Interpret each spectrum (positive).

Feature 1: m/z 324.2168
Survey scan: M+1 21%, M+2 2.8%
217.935 5
205.087 18
149.023 100 C8H5O3+
96.424 2
What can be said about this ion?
Ion formula C18H30NO4+; adduct and structure open. Class: Benzene and substituted derivatives. Elutes at 28 s. CE 30.
Candidates for C18H26O4 [M+NH4]+, with the chance of each: Dipentyl phthalate, CCCCCOC(=O)c1ccccc1C(=O)OCCCCC 0.10; other 0.90

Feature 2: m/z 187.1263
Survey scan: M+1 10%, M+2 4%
187.126 75 precursor
142.069 4 C7H12NS+
105.048 4 C3H9N2S+
88.022 100 C3H6NS+
83.086 18 C6H11+ (*C1CCCCC1)
Identity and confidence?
Likely 3-cyclohexyl-1,1-dimethylthiourea, CN(C)C(=S)NC1CCCCC1 (C9H18N2S, [M+H]+). Elutes at 33 s. CE 30.
Candidates for C9H18N2S [M+H]+, with the chance of each: 3-cyclohexyl-1,1-dimethylthiourea, CN(C)C(=S)NC1CCCCC1 0.76; other 0.24

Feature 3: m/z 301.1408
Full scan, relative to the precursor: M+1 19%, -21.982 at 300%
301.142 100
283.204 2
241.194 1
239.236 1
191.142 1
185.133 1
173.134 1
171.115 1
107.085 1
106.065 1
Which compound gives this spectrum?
Tentative composition C16H22NaO4+. A better scan would help confirm this. Elutes at 36 s. CE 30.

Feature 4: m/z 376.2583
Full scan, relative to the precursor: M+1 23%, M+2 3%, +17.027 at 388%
376.259 100 precursor
358.248 1 C21H32N3O2+
302.186 11 C17H24N3O2+
293.186 6 C16H25N2O3+
292.201 5 C16H26N3O2+ (*Nc1cc(NC(=O)C(C)(C)C)cc(NC(=O)C(C)(C)C)c1)
275.175 2 C16H23N2O2+ (*c1cc(NC(=O)C(C)(C)C)cc(NC(=O)C(C)(C)C)c1)
218.129 1 C12H16N3O+
209.128 4 C11H17N2O2+
94.068 1
94.060 1
What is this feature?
Likely CC(C)(C)C(=O)Nc1cc(NC(=O)C(C)(C)C)cc(NC(=O)C(C)(C)C)c1 (C21H33N3O3, [M+H]+). Elutes at 37 s. CE 30.
Candidates for C21H33N3O3 [M+H]+, with the chance of each: CC(C)(C)C(=O)Nc1cc(NC(=O)C(C)(C)C)cc(NC(=O)C(C)(C)C)c1 0.75; other 0.25

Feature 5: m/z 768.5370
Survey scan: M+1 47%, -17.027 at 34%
394.269 4
393.285 3
376.259 100 C21H34N3O3+
302.186 1
94.060 1
Which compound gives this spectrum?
Tentatively CC(C)(C)C(=O)Nc1cc(NC(=O)C(C)(C)C)cc(NC(=O)C(C)(C)C)c1 (C21H33N3O3, [2M+NH4]+). Class: Benzene and substituted derivatives. This ion alone may not settle the call. Elutes at 37 s. CE 30.

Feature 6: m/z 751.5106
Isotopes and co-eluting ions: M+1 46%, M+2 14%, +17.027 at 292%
394.270 4
376.259 100 C21H34N3O3+
358.248 1
302.186 6 C17H24N3O2+
293.186 4 C16H25N2O3+
292.201 2
209.128 2
94.060 1
Identity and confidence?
Tentative composition C42H67N6O6+. Class: Benzene and substituted derivatives. Elutes at 38 s. CE 30.

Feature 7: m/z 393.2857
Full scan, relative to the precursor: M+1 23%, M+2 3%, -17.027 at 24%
376.259 100 C21H34N3O3+
302.186 3
293.185 2
Identity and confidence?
Tentative composition C21H37N4O3+. Elutes at 39 s. CE 30.
Candidates for C21H33N3O3 [M+NH4]+, with the chance of each: CC(C)(C)C(=O)Nc1cc(NC(=O)C(C)(C)C)cc(NC(=O)C(C)(C)C)c1 0.50; other 0.50

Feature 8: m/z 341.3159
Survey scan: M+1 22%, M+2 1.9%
278.248 82 C18H32NO+
261.221 100
243.210 47
216.196 95 C12H26NO2+
198.185 58 C12H24NO+
163.148 22 C12H19+
109.101 25 C8H13+
100.112 29 C6H14N+
95.086 43 C7H11+
81.070 38 C6H9+
Best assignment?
Tentative composition C20H41N2O2+. This spectrum alone may not be enough to confirm it. Elutes at 44 s. CE 30.
Candidates for C20H40N2O2 [M+H]+, with the chance of each: CCCCCCCCCCCCCCCC(=O)NCCCC(N)=O (in silico) 0.12; other 0.88

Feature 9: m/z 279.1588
262.225 15
244.214 9
149.023 100 C8H5O3+
121.102 3
110.105 4
109.101 4
96.089 4
95.086 8 C7H11+
82.073 4
81.070 9 C6H9+
Which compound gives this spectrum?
[M+H]+ of C16H22O4; a weak lead is Dibutyl phthalate, CCCCOC(=O)c1ccccc1C(=O)OCCCC or something close to it. The spectrum may be mixed. Elutes at 45 s. CE 30.
Candidates for C16H22O4 [M+H]+, with the chance of each: Dibutyl phthalate, CCCCOC(=O)c1ccccc1C(=O)OCCCC 0.18; Butyl isobutyl phthalate, CCCCOC(=O)c1ccccc1C(=O)OCC(C)C 0.08; other 0.74

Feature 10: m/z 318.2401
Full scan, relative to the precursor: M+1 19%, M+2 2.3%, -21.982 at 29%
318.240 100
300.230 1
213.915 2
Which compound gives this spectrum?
Ion formula C18H33NNaO2+; adduct and structure open. This ion alone may not settle the call. Elutes at 45 s. CE 30.

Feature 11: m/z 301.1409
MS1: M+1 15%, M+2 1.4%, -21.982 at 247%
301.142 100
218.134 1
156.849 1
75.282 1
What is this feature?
Tentative composition C16H22NaO4+. A better scan would help confirm this. Elutes at 46 s. CE 30.

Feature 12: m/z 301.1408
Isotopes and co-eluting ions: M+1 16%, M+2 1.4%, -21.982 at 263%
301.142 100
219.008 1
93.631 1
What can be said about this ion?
Tentative composition C16H22NaO4+. A better scan would help confirm this. Elutes at 52 s. CE 30.

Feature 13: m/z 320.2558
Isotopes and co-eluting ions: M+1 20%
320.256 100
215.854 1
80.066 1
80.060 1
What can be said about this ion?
Ion formula C18H35NNaO2+; adduct and structure open. This ion alone may not settle the call. Elutes at 54 s. CE 30.

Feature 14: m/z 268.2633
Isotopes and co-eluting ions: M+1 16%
268.263 100 precursor
253.170 3
250.253 9 C17H32N+
238.253 12 C16H32N+
211.123 24
184.095 4
97.101 3 C7H13+
95.085 4 C7H11+
83.086 4 C6H11+
81.070 4 C6H9+
Identity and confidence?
Ion formula C17H34NO+; adduct and structure open. Elutes at 57 s. CE 30.

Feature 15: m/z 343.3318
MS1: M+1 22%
280.263 100 C18H34NO+
263.237 51
245.226 33
133.101 7 C10H13+
123.117 8 C9H15+
109.101 11 C8H13+
97.101 7 C7H13+
95.085 15 C7H11+
83.086 7 C6H11+
81.070 14 C6H9+
Which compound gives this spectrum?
Tentative composition C20H43N2O2+. A better scan would help confirm this. Elutes at 57 s. CE 30.

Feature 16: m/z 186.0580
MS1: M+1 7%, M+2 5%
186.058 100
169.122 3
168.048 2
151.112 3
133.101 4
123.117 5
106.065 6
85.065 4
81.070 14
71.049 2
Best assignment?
Mass differences fit H2O to 168.048. Small ions: 106.065 C7H8N+, 85.065 C5H9O+, 81.070 C6H9+, 71.049 C4H7O+. Elutes at 57 s. CE 30.

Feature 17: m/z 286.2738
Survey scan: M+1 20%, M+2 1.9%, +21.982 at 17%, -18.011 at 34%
268.263 100 C17H34NO+
250.253 8 C17H32N+
238.253 13 C16H32N+
121.101 2
109.101 2
95.086 4 C7H11+
93.070 2
83.085 3
81.070 4
79.054 2
What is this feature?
Likely formula C17H35NO2 ([M+H]+, ion C17H36NO2+). Elutes at 58 s. CE 30.

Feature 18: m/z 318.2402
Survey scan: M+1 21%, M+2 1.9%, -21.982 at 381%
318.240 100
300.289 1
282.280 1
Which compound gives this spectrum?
Ion formula C18H33NNaO2+; adduct and structure open. This ion alone may not settle the call. Elutes at 63 s. CE 30.

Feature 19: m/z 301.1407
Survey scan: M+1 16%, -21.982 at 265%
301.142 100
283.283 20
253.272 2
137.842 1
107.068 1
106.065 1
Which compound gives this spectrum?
Ion formula C16H22NaO4+; adduct and structure open. This ion alone may not settle the call. Elutes at 72 s. CE 30.

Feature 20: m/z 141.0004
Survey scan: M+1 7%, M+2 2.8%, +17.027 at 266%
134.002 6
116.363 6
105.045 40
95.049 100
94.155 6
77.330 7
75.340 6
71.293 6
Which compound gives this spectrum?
Ion formula C6H5O2S+; adduct and structure open. A better scan would help confirm this. Much of the strong signal is not assigned to this ion. Elutes at 77 s. CE 30.

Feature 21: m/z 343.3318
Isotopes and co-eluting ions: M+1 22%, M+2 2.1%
298.273 27 C18H36NO2+
280.263 100 C18H34NO+
263.237 76
245.226 52
172.133 30 C9H18NO2+
156.138 29 C9H18NO+
109.101 34 C8H13+
95.085 28 C7H11+
83.086 26 C6H11+
81.070 27 C6H9+
Identity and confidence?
Tentative composition C20H43N2O2+. A better scan would help confirm this. Elutes at 77 s. CE 30.

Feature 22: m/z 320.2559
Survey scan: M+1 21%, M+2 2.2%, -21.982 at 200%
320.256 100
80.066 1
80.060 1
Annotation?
Ion formula C18H35NNaO2+; adduct and structure open. This ion alone may not settle the call. Elutes at 78 s. CE 30.

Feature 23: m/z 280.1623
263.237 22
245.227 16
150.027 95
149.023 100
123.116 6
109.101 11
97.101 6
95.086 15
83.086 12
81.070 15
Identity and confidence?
[M+H]+ of C16H22O4; a weak lead is Dibutyl phthalate, CCCCOC(=O)c1ccccc1C(=O)OCCCC or something close to it. What was isolated is the M+1 isotope of that ion. The spectrum may be mixed. Elutes at 81 s. CE 30.

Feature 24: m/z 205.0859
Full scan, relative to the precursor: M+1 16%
167.034 1
149.023 100 C8H5O3+
121.029 2
What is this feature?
Ion formula C12H13O3+; adduct and structure open. Elutes at 81 s. CE 30.

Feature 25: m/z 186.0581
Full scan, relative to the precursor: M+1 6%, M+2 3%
186.058 100 precursor
168.047 2 C8H10NOS+
106.065 6 C7H8N+
93.057 1 C6H7N+•
Best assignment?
Tentative composition C8H12NO2S+. This spectrum alone may not be enough to confirm it. Elutes at 82 s. CE 30.

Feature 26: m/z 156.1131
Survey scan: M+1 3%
156.113 17 precursor
112.076 5 C6H10NO+
111.092 100 C6H11N2+
84.081 14 C5H10N+
What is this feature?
Likely formula C7H13N3O ([M+H]+, ion C7H14N3O+). Class: Carboxylic acids and derivatives. Elutes at 83 s. CE 30.

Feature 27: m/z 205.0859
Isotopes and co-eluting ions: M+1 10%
167.034 1
149.023 100 C8H5O3+
121.028 2
Best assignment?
Ion formula C12H13O3+; adduct and structure open. Elutes at 84 s. CE 30.

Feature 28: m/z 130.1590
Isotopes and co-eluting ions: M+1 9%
130.159 100 precursor
88.112 43 C5H14N+
74.097 9 C4H12N+
What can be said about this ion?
Ion formula C8H20N+; adduct and structure open. Elutes at 86 s. CE 30.

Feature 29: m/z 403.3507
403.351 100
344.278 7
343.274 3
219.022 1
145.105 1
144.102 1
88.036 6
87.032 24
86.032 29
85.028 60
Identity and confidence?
Mass differences fit C3H9N to 344.278. Small ions: 85.028 C4H5O2+. Elutes at 87 s. CE 30.

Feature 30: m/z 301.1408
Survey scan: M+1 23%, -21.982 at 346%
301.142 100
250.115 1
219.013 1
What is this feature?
Ion formula C16H22NaO4+; adduct and structure open. This ion alone may not settle the call. Elutes at 87 s. CE 30.

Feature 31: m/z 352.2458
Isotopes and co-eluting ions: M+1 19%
210.110 19 C9H17NNaO3+
194.115 87 C9H17NNaO2+
180.099 9 C8H15NNaO2+
165.113 32 C7H17O4+
150.089 19 C7H13NNaO+
136.073 6 C6H11NNaO+
122.058 7 C5H9NNaO+
108.042 6 C4H7NNaO+
94.026 21 C3H5NNaO+
81.019 100 CH5O4+
Identity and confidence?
Likely formula C18H35NO4 ([M+Na]+, ion C18H35NNaO4+). Elutes at 89 s. CE 30.
Candidates for C18H35NO4 [M+Na]+, with the chance of each: CCCCCCCCC1OOC(CCCCCCCC(N)=O)O1 (in silico) 0.19; other 0.81

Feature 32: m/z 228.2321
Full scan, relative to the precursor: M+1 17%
228.232 100 precursor
186.059 1
141.000 1
116.107 1 C6H14NO+
102.091 4 C5H12NO+
88.076 6 C4H10NO+
74.060 1 C3H8NO+
71.085 1 C5H11+
Identity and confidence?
[M+H]+ of C14H29NO; probably Tetradecanamide, CCCCCCCCCCCCCC(N)=O or a near isomer. Class: Fatty Acyls. Elutes at 89 s. CE 30.
Candidates for C14H29NO [M+H]+, with the chance of each: Tetradecanamide, CCCCCCCCCCCCCC(N)=O 0.88; other 0.12

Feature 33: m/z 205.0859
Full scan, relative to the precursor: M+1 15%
167.034 1
149.023 100 C8H5O3+
121.028 2
What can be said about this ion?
Ion formula C12H13O3+; adduct and structure open. Elutes at 91 s. CE 30.

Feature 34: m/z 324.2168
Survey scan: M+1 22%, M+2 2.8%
312.717 3
279.159 3
205.086 17
167.033 2
166.975 2
152.083 2
149.023 100 C8H5O3+
80.948 4
Which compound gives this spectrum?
Likely formula C18H26O4 ([M+NH4]+, ion C18H30NO4+). Elutes at 93 s. CE 30.
Candidates for C18H26O4 [M+NH4]+, with the chance of each: 1-O-butyl 2-O-hexyl benzene-1,2-dicarboxylate, CCCCCCOC(=O)c1ccccc1C(=O)OCCCC 0.18; other 0.82

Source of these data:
Sample origin: Homo sapiens
Mass spectrometer: Thermo Q Exactive HF hybrid Orbitrap
Method: reversed phase C18, positive mode
Material: iPSC-derived cardiomyocytes
Mass range: lowmz
Genotype: HADHA knockout
Treatment: fatty acid supplementation
Time: 6 days
Title: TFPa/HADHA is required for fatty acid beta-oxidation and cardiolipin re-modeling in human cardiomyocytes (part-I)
